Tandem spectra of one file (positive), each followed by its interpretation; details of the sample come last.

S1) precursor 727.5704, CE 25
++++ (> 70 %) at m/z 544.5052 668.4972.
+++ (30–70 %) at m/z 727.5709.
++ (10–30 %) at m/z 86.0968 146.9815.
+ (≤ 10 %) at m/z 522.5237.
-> Composition C39H81N2NaO6P+; not identified further. Confidence 0.91. Retention time: 9.6 min.
Fragment ions: 727.5709 = C39H81N2NaO6P+ precursor | 544.5052 = C34H67NNaO2+ | 522.5237 = C34H68NO2+ | 146.9815 = C2H5NaO4P+ | 86.0968 = C5H12N+

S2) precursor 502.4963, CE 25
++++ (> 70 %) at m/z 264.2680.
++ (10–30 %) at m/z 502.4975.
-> Probably Cer 34:1;O2, C34H67NO3, as [M+H-2H2O]+. Confidence 0.83. Retention time: 9.7 min.
Fragment ions: 502.4975 = C34H64NO+ precursor | 264.2680 = C18H34N+

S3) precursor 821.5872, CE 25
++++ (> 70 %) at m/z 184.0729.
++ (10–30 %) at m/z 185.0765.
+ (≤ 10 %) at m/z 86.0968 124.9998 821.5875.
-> Tentative composition C47H83NO8P+. Retention time: 9.7 min.

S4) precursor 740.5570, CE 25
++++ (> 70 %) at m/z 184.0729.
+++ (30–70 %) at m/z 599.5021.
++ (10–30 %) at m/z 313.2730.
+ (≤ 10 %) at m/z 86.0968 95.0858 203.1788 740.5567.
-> Probably PC O-34:4, C42H78NO7P, as [M+H]+. Confidence 0.86. The spectrum may be mixed. Retention time: 9.7 min.
Fragment ions: 740.5567 = C42H79NO7P+ precursor | 599.5021 = C39H67O4+ | 313.2730 = C19H37O3+ | 184.0729 = C5H15NO4P+

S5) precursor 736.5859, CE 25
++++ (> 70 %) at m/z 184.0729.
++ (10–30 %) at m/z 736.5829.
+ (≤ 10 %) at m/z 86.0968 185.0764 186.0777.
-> A weak lead: PC O-32:0;O, C40H82NO8P, [M+H]+. Confidence 0.83. Retention time: 9.7 min.
Fragment ions: 736.5829 = C40H83NO8P+ precursor | 184.0729 = C5H15NO4P+

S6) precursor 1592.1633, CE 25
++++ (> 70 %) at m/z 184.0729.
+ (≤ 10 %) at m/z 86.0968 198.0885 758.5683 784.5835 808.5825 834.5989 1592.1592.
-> Tentative composition C90H165N2O16P2+. Retention time: 9.7 min.
Fragment ions: 1592.1592 = C90H165N2O16P2+ precursor | 184.0729 = C5H15NO4P+ | 86.0968 = C5H12N+

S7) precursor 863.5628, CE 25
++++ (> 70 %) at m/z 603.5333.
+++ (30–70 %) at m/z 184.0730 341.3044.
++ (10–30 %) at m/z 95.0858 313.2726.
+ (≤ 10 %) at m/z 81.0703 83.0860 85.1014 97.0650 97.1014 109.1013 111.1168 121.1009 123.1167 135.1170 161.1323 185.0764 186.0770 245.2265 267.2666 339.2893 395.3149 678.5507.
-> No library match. No confident formula. By mass alone: 109.1013 C8H13+, 97.1014 C7H13+, 95.0858 C7H11+, 81.0703 C6H9+. Retention time: 9.7 min.

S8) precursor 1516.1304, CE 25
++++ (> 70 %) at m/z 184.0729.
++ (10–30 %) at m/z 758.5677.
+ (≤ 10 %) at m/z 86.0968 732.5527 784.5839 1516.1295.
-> Probably PC 34:2, C42H80NO8P, as [2M+H]+. Another ion of the same compound would help confirm this. Confidence 0.84. Retention time: 9.8 min.
Fragment ions: 1516.1295 = C84H161N2O16P2+ precursor | 184.0729 = C5H15NO4P+

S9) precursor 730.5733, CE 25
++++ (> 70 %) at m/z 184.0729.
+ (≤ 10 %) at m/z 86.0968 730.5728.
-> Tentative composition C41H81NO7P+. Retention time: 9.8 min.
Fragment ions: 730.5728 = C41H81NO7P+ precursor | 184.0729 = C5H15NO4P+

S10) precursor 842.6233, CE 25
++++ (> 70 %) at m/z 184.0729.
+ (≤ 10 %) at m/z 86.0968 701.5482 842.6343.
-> Tentative composition C47H89NO9P+. Retention time: 9.8 min.
Fragment ions: 842.6343 = C47H89NO9P+ precursor | 184.0729 = C5H15NO4P+

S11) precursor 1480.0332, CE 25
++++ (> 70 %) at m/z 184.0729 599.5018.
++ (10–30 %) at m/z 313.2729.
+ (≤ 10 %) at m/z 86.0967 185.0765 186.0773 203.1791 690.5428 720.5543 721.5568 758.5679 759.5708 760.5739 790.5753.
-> Probably PE 36:4, C41H74NO8P, as [2M+H]+. Another ion of the same compound would help confirm this. Confidence 0.73. Retention time: 9.8 min.
Fragment ions: 184.0729 = C5H15NO4P+

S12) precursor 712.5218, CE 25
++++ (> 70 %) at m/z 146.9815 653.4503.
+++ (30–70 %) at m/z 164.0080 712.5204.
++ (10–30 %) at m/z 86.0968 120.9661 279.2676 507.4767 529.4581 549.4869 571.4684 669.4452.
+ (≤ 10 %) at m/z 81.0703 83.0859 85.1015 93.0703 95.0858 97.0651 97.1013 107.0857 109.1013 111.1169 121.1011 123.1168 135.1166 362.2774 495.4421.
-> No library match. Ranked ion formulas (unconfirmed): C38H76NNaO7P+ 0.30. Neutral losses: C3H9N to 653.4503. By mass alone: 95.0858 C7H11+, 86.0968 C5H12N+, 81.0703 C6H9+. Retention time: 9.8 min.

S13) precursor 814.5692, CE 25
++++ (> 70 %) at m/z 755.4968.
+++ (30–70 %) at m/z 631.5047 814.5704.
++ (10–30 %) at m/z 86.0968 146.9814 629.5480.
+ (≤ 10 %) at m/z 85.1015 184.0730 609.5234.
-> Probably PC O-38:6, C46H82NO7P, as [M+Na]+. Confidence 0.90. Retention time: 9.8 min.
Fragment ions: 814.5704 = C46H82NNaO7P+ precursor | 755.4968 = C43H73NaO7P+ loss of C3H9N | 629.5480 = C39H74NaO4+ | 146.9814 = C2H5NaO4P+ | 86.0968 = C5H12N+ | 85.1015 = C6H13+

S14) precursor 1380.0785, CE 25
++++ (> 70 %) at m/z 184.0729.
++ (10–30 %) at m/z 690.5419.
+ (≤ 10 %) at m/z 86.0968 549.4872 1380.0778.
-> Probably PC O-30:1, C38H76NO7P, as [2M+H]+. Another ion of the same compound would help confirm this. Confidence 0.81. Retention time: 9.8 min.
Fragment ions: 1380.0778 = C76H153N2O14P2+ precursor | 184.0729 = C5H15NO4P+

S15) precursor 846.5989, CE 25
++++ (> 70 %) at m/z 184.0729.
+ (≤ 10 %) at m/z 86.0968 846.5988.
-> Ion C49H85NO8P+, likely [M+H]+ of C49H84NO8P; structure open. Class: Glycerophospholipids. Confidence 0.81. Retention time: 9.8 min.
Fragment ions: 846.5988 = C49H85NO8P+ precursor | 184.0729 = C5H15NO4P+

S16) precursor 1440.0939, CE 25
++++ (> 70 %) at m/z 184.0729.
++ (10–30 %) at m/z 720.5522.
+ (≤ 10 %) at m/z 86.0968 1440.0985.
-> Probably PC 31:0, C39H78NO8P, as [2M+H]+. Another ion of the same compound would help confirm this. Confidence 0.85. Retention time: 9.8 min.
Fragment ions: 1440.0985 = C78H157N2O16P2+ precursor | 184.0729 = C5H15NO4P+

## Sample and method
Sample origin: Homo sapiens
Instrument: ABI Sciex 6600 TripleTOF
Strain: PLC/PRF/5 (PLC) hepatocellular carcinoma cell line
Material: Cultured cells
Genotype: circLARP2 knockout
This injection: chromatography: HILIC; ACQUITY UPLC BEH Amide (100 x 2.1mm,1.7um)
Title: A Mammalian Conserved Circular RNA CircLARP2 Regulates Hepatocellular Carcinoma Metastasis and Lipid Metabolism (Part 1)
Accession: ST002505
